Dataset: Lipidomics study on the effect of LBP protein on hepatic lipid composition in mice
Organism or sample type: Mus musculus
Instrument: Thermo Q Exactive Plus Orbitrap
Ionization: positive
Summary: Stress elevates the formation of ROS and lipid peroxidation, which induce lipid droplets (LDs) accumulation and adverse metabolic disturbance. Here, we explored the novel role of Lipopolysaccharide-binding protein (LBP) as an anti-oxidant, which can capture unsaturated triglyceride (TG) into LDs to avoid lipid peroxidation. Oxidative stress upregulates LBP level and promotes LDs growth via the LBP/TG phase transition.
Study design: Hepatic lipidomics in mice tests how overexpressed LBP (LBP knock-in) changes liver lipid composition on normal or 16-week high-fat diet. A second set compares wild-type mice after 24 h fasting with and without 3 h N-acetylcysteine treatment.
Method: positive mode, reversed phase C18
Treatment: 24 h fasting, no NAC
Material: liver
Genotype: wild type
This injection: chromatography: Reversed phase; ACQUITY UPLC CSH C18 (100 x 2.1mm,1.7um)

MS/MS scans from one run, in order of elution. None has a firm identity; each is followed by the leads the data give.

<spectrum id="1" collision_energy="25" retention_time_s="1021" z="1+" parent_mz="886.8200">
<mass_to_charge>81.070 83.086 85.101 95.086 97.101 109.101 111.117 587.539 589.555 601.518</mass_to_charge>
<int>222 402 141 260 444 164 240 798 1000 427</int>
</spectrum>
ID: Ion formula probably C57H108NO5+.
Assigned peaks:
  81.070 = C6H9+
  83.086 = C6H11+
  85.101 = C6H13+
  95.086 = C7H11+
  97.101 = C7H13+
  109.101 = C8H13+
  111.117 = C8H15+
  587.539 = C39H71O3+
  589.555 = C39H73O3+
  601.518 = C39H69O4+

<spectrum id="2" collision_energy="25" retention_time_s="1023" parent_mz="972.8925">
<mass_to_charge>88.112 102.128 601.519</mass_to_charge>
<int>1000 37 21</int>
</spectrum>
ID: Ion formula probably C62H118NO6+. Estimated probability 0.59.

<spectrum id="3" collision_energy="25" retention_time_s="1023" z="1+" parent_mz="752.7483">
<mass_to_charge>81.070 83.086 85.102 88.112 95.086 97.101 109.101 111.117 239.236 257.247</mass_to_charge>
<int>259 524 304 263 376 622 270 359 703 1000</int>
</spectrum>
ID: Ion formula probably C48H98NO4+. Estimated probability 0.87.
Assigned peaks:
  81.070 = C6H9+
  83.086 = C6H11+
  85.102 = C6H13+
  95.086 = C7H11+
  97.101 = C7H13+
  109.101 = C8H13+
  111.117 = C8H15+
  239.236 = C16H31O+
  257.247 = C16H33O2+

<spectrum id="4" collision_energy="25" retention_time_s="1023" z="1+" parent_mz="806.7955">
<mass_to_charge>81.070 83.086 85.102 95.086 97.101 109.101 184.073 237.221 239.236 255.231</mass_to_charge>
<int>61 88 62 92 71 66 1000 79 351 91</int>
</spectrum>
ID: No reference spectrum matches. No confident formula. By mass alone: 109.101 C8H13+, 97.101 C7H13+, 95.086 C7H11+, 85.102 C6H13+, 83.086 C6H11+, 81.070 C6H9+.

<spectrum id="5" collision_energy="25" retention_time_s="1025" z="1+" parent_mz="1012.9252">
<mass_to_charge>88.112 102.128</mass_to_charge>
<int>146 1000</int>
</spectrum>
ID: Ion formula probably C65H122NO6+. Likely class: Glycerolipids. Estimated probability 0.88.

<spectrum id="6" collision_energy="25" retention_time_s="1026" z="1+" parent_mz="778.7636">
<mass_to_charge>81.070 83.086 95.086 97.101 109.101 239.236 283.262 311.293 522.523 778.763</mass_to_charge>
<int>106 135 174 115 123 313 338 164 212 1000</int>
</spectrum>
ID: Ion formula probably C50H100NO4+. This scan alone may not settle the call. Estimated probability 0.78.
Assigned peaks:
  81.070 = C6H9+
  83.086 = C6H11+
  95.086 = C7H11+
  97.101 = C7H13+
  109.101 = C8H13+
  239.236 = C16H31O+
  283.262 = C18H35O2+
  522.523 = C34H68NO2+
  778.763 = C50H100NO4+ precursor

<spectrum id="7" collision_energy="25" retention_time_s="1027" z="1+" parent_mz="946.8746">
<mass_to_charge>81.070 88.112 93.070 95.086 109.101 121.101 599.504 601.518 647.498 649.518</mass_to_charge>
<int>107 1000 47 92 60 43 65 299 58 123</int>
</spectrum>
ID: Ion formula probably C60H116NO6+. Likely class: Glycerolipids. This scan alone may not settle the call. Estimated probability 0.89.
Assigned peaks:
  81.070 = C6H9+
  93.070 = C7H9+
  95.086 = C7H11+
  109.101 = C8H13+
  121.101 = C9H13+

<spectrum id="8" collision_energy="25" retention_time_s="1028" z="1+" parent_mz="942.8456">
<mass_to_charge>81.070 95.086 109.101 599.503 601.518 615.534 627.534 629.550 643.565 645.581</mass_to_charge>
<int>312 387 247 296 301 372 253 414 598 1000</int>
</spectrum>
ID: Ion formula probably C60H112NO6+.
Assigned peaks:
  81.070 = C6H9+
  95.086 = C7H11+
  109.101 = C8H13+
  599.503 = C39H67O4+
  601.518 = C39H69O4+
  615.534 = C40H71O4+
  627.534 = C41H71O4+
  629.550 = C41H73O4+
  643.565 = C42H75O4+
  645.581 = C42H77O4+

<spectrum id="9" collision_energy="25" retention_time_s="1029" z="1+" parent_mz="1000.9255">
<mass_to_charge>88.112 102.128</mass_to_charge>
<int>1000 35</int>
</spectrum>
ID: Ion formula probably C64H122NO6+. This scan alone may not settle the call. Estimated probability 0.82.

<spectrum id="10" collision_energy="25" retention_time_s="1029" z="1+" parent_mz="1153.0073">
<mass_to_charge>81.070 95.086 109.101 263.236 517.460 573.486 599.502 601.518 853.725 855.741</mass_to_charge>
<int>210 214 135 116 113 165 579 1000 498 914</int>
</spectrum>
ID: Ion formula probably C73H134NO8+.

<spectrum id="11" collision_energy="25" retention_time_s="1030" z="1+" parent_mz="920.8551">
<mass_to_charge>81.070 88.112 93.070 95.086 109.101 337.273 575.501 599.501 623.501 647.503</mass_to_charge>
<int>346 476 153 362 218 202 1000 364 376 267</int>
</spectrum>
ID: Ion formula probably C58H112NO6+. The selected precursor is its M+2 isotope peak. Estimated probability 0.80.

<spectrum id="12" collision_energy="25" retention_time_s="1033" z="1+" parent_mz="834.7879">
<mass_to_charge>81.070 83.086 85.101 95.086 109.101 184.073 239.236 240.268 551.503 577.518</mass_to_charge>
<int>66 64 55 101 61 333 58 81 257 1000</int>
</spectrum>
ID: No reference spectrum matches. No confident formula. By mass alone: 109.101 C8H13+, 95.086 C7H11+, 85.101 C6H13+, 83.086 C6H11+, 81.070 C6H9+.

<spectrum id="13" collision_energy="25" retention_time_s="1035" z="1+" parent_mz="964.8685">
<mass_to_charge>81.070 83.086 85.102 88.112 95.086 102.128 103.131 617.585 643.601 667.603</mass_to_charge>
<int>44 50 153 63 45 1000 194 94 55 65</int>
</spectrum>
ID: Ion formula probably C63H114NO5+. Another ion of the same compound would help confirm this. Estimated probability 0.84. The spectrum may be mixed.
Assigned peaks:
  81.070 = C6H9+
  83.086 = C6H11+
  85.102 = C6H13+
  88.112 = C5H14N+
  95.086 = C7H11+
  102.128 = C6H16N+
  617.585 = C41H77O3+
  643.601 = C43H79O3+
  667.603 = C45H79O3+

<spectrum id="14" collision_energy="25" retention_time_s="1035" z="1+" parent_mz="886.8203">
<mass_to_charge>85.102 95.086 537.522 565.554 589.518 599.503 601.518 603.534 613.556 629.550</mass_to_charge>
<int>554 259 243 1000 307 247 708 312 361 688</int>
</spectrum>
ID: Ion formula probably C57H108NO5+.
Assigned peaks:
  85.102 = C6H13+
  95.086 = C7H11+
  565.554 = C37H73O3+
  589.518 = C38H69O4+
  601.518 = C39H69O4+
  603.534 = C39H71O4+
  613.556 = C41H73O3+
  629.550 = C41H73O4+

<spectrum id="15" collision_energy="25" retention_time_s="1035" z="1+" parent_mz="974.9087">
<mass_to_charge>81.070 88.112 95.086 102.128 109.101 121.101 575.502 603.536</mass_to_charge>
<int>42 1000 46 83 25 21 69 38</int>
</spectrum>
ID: Ion formula probably C62H120NO6+. Estimated probability 0.86.
Assigned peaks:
  81.070 = C6H9+
  95.086 = C7H11+
  575.502 = C37H67O4+
